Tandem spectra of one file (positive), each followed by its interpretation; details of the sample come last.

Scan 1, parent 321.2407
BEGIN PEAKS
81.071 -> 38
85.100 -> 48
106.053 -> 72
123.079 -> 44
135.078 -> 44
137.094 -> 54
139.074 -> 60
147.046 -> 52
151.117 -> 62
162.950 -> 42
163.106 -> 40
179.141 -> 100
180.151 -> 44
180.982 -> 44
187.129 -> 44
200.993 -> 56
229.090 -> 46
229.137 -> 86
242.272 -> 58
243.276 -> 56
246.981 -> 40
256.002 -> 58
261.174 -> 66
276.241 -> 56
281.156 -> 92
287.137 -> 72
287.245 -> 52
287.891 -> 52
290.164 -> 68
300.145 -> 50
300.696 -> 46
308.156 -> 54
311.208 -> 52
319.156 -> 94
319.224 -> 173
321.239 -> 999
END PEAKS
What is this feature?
Composition C18H34NaO3+; not identified further. This ion alone may not settle the call. tR 4.7 min.

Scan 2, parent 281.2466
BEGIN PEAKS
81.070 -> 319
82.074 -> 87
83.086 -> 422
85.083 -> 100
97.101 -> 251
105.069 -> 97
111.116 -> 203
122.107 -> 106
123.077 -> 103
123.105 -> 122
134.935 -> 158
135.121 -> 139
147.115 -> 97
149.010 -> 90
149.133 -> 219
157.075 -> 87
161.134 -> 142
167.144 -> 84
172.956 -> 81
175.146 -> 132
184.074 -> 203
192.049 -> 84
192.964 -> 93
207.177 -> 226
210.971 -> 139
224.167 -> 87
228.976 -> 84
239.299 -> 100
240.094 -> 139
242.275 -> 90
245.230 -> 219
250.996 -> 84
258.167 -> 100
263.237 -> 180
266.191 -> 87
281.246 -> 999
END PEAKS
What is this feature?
Candidate ion formulas, none certain: C18H33O2+ 0.76. Assuming C18H33O2+: fragments: 263.237 C18H31O+, 149.133 C11H17+, 111.116 C8H15+, 105.069 C8H9+, 97.101 C7H13+, 83.086 C6H11+, 81.070 C6H9+. tR 4.7 min.

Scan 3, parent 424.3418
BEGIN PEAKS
85.029 -> 190 <C4H5O2+>
93.069 -> 15 <C7H9+>
125.093 -> 18
126.026 -> 15
135.122 -> 15
136.057 -> 15
144.102 -> 20 <C7H14NO2+>
147.118 -> 14
151.109 -> 18
154.934 -> 19
162.111 -> 18 <C7H16NO3+>
167.147 -> 25
187.018 -> 15
193.147 -> 18
203.175 -> 25
205.157 -> 24 <C14H21O+>
213.167 -> 14
213.184 -> 19 <C13H25O2+>
219.150 -> 14
231.173 -> 14 <C16H23O+>
233.149 -> 15
241.134 -> 14
247.163 -> 14
255.133 -> 14
265.128 -> 15
292.930 -> 19
295.167 -> 14
296.808 -> 17
319.190 -> 19
327.150 -> 15
335.192 -> 35
341.304 -> 14 <C21H41O3+>
353.201 -> 36
402.137 -> 15
403.760 -> 15
424.340 -> 999 <C25H46NO4+ (precursor)>
END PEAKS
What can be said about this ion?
Best ion formula, uncertain: C25H46NO4+. tR 4.5 min.

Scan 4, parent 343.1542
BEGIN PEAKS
81.069 -> 38
105.034 -> 170 <C7H5O+>
106.037 -> 45
113.096 -> 33
143.097 -> 52
152.991 -> 52
157.101 -> 31
163.027 -> 29
163.037 -> 32
163.075 -> 999 <C10H11O2+>
164.076 -> 132
171.013 -> 31
196.027 -> 61
211.025 -> 28
219.144 -> 36
229.042 -> 29
233.045 -> 47
240.231 -> 28
248.165 -> 35
253.032 -> 77
255.827 -> 32
263.996 -> 32
265.197 -> 38
271.177 -> 36
277.964 -> 33
280.072 -> 44
282.006 -> 45
292.166 -> 38
299.890 -> 54
300.906 -> 54
301.209 -> 57
303.946 -> 35
306.383 -> 42
341.202 -> 38
341.251 -> 41
END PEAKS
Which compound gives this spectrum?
[M+H]+ of C20H22O5; best candidate, uncertain: Di(propylene glycol) dibenzoate, CC(COCC(C)OC(=O)c1ccccc1)OC(=O)c1ccccc1. Class: Benzene and substituted derivatives. tR 4.8 min.
Chance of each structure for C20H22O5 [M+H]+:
  Di(propylene glycol) dibenzoate, CC(COCC(C)OC(=O)c1ccccc1)OC(=O)c1ccccc1: 60%
  2-(2-benzoyloxypropoxy)propyl benzoate, CC(COC(=O)c1ccccc1)OCC(C)OC(=O)c1ccccc1: 8%
  3-(3-benzoyloxypropoxy)propyl benzoate, O=C(OCCCOCCCOC(=O)c1ccccc1)c1ccccc1: 6%
  none of these: 26%

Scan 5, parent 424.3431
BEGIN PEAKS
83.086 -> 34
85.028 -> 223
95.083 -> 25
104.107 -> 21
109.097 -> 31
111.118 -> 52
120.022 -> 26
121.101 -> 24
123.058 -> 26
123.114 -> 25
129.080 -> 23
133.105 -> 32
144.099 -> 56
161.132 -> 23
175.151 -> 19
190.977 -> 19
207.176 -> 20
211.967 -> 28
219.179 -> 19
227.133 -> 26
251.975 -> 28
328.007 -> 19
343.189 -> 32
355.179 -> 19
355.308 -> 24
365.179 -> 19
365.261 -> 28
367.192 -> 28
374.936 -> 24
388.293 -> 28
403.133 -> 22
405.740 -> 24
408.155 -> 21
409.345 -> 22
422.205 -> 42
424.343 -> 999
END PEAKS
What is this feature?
Best ion formula, uncertain: C25H46NO4+. tR 4.6 min.

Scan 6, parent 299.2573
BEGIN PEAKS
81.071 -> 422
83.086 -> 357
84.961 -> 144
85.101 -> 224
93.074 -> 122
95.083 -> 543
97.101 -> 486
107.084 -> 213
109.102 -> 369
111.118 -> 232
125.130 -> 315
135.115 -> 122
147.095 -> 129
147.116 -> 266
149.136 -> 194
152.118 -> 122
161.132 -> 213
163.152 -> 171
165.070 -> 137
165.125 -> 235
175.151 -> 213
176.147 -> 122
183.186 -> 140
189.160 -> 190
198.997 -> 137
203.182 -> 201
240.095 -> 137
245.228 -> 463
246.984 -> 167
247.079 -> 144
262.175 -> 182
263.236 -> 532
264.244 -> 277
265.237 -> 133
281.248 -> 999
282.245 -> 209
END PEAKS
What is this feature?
Composition C18H35O3+; not identified further. tR 4.7 min.

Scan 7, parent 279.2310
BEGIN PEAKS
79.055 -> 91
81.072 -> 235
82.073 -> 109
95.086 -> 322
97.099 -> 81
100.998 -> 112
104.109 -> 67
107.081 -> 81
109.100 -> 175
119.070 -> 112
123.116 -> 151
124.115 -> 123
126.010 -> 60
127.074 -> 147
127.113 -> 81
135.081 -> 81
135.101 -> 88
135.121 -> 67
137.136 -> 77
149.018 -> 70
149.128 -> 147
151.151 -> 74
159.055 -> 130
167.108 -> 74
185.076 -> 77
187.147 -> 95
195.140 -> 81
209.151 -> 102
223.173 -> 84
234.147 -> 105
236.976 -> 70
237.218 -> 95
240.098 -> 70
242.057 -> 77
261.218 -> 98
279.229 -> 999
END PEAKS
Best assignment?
Composition C18H31O2+; not identified further. tR 4.5 min.

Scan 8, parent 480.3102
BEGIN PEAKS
104.106 -> 61 <C5H14NO+>
109.098 -> 55
124.996 -> 36
135.116 -> 48 <C10H15+>
136.932 -> 39
163.082 -> 39
164.041 -> 52
184.069 -> 39
216.061 -> 44 <C5H15NO6P+>
256.987 -> 38
258.092 -> 49
265.252 -> 44 <C18H33O+>
328.370 -> 45
331.209 -> 39
335.001 -> 41
339.244 -> 38
339.288 -> 999 <C21H39O3+>
340.291 -> 110
359.131 -> 41
360.926 -> 39
364.860 -> 42
373.079 -> 42
387.732 -> 39
399.210 -> 38
419.249 -> 36
426.270 -> 39
434.234 -> 51
438.747 -> 39
449.197 -> 49
459.016 -> 38
477.215 -> 54
477.270 -> 100
478.267 -> 68
478.296 -> 58
478.330 -> 95
480.307 -> 225 <C23H47NO7P+ (precursor)>
END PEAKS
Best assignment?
Best ion formula, uncertain: C23H47NO7P+. tR 4.5 min.

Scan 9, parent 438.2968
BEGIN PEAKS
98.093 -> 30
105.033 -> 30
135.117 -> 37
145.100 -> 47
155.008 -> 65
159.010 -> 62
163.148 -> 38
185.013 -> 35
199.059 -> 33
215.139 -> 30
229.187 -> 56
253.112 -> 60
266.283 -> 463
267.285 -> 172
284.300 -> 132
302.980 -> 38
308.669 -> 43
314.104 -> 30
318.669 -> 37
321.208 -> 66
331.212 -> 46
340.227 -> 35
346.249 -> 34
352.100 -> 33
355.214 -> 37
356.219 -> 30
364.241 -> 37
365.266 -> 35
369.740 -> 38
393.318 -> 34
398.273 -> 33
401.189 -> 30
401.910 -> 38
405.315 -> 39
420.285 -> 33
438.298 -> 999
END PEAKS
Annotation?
A weak lead: LPE O-16:1, C21H44NO6P, [M+H]+. tR 4.8 min.

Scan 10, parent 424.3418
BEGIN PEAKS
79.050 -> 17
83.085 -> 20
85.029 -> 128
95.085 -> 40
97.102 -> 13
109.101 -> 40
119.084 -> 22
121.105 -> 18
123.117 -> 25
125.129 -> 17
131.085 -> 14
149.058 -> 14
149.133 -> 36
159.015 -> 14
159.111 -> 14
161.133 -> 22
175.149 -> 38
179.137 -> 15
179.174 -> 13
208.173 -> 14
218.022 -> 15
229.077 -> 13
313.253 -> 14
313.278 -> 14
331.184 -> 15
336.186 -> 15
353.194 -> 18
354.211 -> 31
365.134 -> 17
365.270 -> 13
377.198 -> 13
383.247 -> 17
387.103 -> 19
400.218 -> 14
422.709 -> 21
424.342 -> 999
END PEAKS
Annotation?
Best ion formula, uncertain: C25H46NO4+. tR 4.6 min.

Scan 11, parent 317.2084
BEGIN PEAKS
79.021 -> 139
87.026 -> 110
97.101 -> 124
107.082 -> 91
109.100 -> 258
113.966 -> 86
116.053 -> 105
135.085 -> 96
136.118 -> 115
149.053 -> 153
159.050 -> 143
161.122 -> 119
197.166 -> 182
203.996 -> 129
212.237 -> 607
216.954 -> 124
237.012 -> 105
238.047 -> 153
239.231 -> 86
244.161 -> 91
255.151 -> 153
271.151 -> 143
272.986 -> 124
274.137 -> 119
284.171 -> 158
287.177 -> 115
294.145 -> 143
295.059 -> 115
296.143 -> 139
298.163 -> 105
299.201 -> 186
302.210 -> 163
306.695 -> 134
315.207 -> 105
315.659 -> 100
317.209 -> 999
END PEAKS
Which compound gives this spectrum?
Fragments with one fitting formula: 109.100 C8H13+, 97.101 C7H13+. tR 4.8 min.

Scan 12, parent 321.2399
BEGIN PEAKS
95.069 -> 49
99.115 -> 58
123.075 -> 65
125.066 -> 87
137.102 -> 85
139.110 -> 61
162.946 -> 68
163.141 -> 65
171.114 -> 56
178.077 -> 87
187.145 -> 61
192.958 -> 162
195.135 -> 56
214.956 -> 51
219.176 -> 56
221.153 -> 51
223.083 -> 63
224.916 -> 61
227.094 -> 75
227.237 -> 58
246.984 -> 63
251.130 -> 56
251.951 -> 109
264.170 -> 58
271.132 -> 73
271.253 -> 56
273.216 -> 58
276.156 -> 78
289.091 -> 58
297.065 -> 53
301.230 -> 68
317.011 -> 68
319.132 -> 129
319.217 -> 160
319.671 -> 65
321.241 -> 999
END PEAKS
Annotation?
Composition C20H33O3+; not identified further. This scan alone may not settle the call. tR 4.7 min.

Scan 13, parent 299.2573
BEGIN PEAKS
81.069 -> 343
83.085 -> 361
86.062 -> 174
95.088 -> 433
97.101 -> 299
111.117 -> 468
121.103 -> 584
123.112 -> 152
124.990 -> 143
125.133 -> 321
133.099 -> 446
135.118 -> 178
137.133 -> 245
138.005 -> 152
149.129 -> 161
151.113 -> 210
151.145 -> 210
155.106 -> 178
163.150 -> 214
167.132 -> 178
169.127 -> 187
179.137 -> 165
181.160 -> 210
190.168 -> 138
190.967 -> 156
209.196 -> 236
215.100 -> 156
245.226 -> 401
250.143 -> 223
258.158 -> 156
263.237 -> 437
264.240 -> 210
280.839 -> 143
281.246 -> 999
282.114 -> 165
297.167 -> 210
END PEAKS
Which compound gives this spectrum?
Composition C18H35O3+; not identified further. tR 4.7 min.

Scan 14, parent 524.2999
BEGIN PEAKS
86.097 -> 30
104.105 -> 36
125.001 -> 64
125.131 -> 31
140.067 -> 22
184.073 -> 999 <C5H15NO4P+>
339.239 -> 21
339.291 -> 400
340.296 -> 62
478.318 -> 20
481.320 -> 25
483.334 -> 28
521.335 -> 23
522.351 -> 408
524.301 -> 63 <C24H47NO9P+ (precursor)>
END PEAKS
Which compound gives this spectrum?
Ion C24H47NO9P+, likely [M+H]+ of C24H46NO9P; structure open. tR 4.5 min.

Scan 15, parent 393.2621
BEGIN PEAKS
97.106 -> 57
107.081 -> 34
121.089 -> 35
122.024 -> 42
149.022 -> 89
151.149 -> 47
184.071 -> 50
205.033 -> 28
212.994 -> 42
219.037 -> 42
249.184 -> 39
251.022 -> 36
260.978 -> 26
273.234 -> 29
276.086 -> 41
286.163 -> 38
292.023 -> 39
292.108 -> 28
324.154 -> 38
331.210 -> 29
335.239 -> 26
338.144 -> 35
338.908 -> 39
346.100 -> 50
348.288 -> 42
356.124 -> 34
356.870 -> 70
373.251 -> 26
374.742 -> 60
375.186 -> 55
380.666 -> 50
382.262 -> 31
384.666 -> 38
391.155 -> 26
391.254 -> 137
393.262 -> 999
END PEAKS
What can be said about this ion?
Fragments with one fitting formula: 151.149 C11H19+, 107.081 C3H11N2O2+. tR 4.6 min.

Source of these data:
Organism: Mus musculus
Instrument: maXis
Health: autism spectrum disorder model
Dataset: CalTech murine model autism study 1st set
